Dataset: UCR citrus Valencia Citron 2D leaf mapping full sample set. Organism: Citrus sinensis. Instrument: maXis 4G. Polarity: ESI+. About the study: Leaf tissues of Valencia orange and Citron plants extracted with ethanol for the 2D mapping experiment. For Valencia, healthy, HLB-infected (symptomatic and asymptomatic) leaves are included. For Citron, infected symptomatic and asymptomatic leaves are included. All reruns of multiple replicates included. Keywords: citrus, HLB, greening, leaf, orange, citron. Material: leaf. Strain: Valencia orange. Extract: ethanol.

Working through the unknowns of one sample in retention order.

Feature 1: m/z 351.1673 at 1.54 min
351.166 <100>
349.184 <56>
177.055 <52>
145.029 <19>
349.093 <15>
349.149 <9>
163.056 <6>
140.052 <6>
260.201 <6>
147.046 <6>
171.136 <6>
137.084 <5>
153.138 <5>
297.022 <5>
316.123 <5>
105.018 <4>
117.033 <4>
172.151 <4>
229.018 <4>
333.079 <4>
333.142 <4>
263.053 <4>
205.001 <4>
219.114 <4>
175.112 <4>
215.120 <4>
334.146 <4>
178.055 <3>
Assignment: Best ion formula, uncertain: C16H23N4O5+.

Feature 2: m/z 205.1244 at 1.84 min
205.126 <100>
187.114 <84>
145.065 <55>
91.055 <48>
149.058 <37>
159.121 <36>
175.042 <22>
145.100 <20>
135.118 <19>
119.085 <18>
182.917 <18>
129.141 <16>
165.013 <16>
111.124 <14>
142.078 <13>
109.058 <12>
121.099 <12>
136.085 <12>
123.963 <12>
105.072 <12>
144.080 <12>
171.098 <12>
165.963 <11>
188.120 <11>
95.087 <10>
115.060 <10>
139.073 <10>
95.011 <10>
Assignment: No annotation.

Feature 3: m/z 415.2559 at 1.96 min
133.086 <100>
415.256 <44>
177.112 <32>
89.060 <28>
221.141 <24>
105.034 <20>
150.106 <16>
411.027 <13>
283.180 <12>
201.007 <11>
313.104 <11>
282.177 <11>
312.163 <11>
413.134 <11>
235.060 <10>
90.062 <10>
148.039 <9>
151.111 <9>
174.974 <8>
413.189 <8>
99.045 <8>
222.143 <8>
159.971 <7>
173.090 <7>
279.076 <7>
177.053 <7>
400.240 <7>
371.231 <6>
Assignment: Likely Nonaethylene glycol, OCCOCCOCCOCCOCCOCCOCCOCCOCCO (C18H38O10, [M+H]+). Class: Organooxygen compounds.
Peaks:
89.060 = C4H9O2+ (*CCOCCO)
105.034 = C7H5O+
133.086 = C6H13O3+ (*CCOCCOCCO)
151.111 = C10H15O+
177.112 = C8H17O4+ (*CCOCCOCCOCCO)
415.256 = C18H39O10+ precursor
Ranked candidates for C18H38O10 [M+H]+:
Nonaethylene glycol, OCCOCCOCCOCCOCCOCCOCCOCCOCCO, p=0.81
OCCOCCOCCOCC(COCCO)COCCOCCOCCO, p=0.06
COCOCOCCCOCOCCCOCOCCCOCCOCCO, p=0.04
something else, p=0.09

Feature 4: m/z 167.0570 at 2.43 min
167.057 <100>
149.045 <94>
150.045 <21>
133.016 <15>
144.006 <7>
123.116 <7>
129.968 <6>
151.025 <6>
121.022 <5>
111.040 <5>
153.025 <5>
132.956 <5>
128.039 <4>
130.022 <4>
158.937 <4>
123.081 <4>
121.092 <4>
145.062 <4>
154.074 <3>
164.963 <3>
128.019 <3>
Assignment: Mass differences fit H2O to 149.045. Ranked ion formulas (unconfirmed): C6H7N4O2+, score 0.52. If right, neutral C6H6N4O2, [M+H]+. Assuming C6H7N4O2+: assigned ions: 151.025 C5H3N4O2+, 149.045 C6H5N4O+.

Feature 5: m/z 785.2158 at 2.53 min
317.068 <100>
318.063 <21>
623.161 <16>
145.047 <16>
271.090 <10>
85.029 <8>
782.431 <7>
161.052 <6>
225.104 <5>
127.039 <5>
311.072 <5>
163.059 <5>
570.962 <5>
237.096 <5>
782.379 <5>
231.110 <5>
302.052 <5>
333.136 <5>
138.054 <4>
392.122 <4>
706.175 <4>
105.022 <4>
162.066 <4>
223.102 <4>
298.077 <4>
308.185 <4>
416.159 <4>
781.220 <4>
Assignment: Ion formula C34H41O21+; adduct and structure open. A better scan would help confirm this.

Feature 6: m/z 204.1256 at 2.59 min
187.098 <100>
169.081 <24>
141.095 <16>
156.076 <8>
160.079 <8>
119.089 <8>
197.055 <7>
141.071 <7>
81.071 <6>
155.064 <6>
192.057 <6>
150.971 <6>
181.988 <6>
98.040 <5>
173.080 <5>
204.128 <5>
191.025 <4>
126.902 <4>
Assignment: Mass differences fit NH3 to 187.098.

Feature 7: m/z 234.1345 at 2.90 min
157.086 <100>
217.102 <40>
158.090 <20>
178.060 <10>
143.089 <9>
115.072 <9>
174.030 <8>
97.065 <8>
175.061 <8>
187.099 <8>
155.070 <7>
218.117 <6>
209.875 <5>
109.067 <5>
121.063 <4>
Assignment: Ion C10H20NO5+, likely [M+NH4]+ of C10H16O5; structure open. A better scan would help confirm this.
Peaks:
97.065 = C6H9O+ (C4H11NO4 lost)
155.070 = C8H11O3+ (C2H9NO2 lost)
157.086 = C8H13O3+ (C2H7NO2 lost)
175.061 = C7H11O5+ (C3H9N lost)

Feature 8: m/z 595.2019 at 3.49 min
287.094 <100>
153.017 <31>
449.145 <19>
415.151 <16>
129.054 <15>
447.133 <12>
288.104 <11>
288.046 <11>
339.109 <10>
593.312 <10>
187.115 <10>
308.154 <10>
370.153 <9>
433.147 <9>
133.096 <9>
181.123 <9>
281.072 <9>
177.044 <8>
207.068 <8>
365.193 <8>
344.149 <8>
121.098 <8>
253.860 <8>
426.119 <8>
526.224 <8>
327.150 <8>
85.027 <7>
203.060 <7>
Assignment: Ion C28H35O14+, likely [M+H]+ of C28H34O14; structure open.

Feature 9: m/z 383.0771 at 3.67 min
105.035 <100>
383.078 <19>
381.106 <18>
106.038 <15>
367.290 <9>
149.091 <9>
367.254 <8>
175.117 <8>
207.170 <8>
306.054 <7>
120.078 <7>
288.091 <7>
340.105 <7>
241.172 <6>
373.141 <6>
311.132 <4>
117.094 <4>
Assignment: Ranked ion formulas (unconfirmed): C17H15F3N2O3P+, score 0.16.

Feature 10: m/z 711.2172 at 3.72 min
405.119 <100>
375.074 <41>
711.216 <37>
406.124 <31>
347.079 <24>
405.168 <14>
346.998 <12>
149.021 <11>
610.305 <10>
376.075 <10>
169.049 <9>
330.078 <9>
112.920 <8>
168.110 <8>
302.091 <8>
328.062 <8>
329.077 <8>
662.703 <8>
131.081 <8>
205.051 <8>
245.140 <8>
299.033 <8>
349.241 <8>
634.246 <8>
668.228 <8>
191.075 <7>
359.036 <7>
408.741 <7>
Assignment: Best ion formula, uncertain: C32H39O18+.
Peaks:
169.049 = C8H9O4+
347.079 = C10H19O13+
375.074 = C11H19O14+
405.119 = C20H21O9+
405.168 = C25H25O5+
711.216 = C32H39O18+ precursor

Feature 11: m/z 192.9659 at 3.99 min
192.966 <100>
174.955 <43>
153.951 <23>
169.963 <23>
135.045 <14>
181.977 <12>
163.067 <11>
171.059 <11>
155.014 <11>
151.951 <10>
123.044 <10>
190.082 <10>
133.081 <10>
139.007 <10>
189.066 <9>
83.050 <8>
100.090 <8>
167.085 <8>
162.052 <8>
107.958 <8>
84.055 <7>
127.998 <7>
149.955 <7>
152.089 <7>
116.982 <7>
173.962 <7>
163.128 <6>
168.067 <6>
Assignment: Mass differences fit H2O to 174.955.

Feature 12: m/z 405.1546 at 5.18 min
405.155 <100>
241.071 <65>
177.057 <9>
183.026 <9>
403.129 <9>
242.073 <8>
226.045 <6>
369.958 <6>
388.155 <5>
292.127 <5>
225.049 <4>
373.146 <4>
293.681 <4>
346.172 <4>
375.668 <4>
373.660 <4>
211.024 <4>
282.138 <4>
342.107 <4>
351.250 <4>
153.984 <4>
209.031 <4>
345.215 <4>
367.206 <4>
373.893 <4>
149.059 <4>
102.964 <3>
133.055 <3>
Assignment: Best ion formula, uncertain: C21H25O8+.
Peaks:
149.059 = C9H9O2+
211.024 = C9H7O6+ (C12H18O2 lost)
241.071 = C11H13O6+ (C10H12O2 lost)
405.155 = C21H25O8+ precursor
Ranked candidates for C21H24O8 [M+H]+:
COc1ccc(C=CC(=O)c2c(O)c(OC)c(OC)c(OC)c2OC)c(OC)c1, p=0.15
something else, p=0.85

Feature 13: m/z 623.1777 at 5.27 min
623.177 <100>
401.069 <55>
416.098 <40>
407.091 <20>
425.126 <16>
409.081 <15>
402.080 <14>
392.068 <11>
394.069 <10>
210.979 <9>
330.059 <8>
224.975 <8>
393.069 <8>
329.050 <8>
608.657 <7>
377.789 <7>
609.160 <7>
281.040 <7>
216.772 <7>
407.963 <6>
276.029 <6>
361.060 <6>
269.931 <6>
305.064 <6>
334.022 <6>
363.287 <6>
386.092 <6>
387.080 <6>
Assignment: Ranked ion formulas (unconfirmed): C24H35N2O15S+, score 0.22.

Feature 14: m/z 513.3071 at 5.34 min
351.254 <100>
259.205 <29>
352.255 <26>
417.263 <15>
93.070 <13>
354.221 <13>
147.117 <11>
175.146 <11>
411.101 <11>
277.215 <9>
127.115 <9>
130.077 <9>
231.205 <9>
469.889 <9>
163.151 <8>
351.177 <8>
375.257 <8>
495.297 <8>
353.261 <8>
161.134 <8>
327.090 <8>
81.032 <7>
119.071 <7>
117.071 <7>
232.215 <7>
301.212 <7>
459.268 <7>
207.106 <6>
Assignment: Best ion formula, uncertain: C27H45O9+.
Peaks:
93.070 = C7H9+
147.117 = C11H15+
259.205 = C18H27O+
277.215 = C18H29O2+
351.254 = C21H35O4+ (C6H10O5 lost)
417.263 = C25H37O5+ (C2H8O4 lost)

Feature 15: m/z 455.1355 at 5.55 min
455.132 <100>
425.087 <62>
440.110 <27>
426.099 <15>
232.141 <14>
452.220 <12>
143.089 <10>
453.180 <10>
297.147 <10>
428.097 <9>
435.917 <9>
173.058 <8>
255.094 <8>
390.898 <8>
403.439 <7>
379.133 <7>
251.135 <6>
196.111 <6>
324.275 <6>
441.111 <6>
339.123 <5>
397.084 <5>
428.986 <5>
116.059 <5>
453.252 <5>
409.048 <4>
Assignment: Best ion formula, uncertain: C22H24NaO9+. A better scan would help confirm this.

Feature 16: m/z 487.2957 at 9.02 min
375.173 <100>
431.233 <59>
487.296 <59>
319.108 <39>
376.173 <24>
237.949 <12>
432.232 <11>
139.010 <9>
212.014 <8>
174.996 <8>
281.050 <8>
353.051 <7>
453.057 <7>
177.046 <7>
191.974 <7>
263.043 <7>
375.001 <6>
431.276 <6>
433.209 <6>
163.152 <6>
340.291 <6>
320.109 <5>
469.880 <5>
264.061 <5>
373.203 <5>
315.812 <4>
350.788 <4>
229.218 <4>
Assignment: Ion C29H44O4P+, likely [M+H]+ of C29H43O4P; structure open. A better scan would help confirm this.
Peaks:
319.108 = C17H20O4P+ (C12H24 lost)
375.173 = C21H28O4P+ (C8H16 lost)
431.233 = C25H36O4P+ (C4H8 lost)
487.296 = C29H44O4P+ precursor
Ranked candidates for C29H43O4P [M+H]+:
CC(C)(C)c1cc2c(c(C(C)(C)C)c1)OP(=O)(O)Oc1c(cc(C(C)(C)C)cc1C(C)(C)C)C2, p=0.31
something else, p=0.69
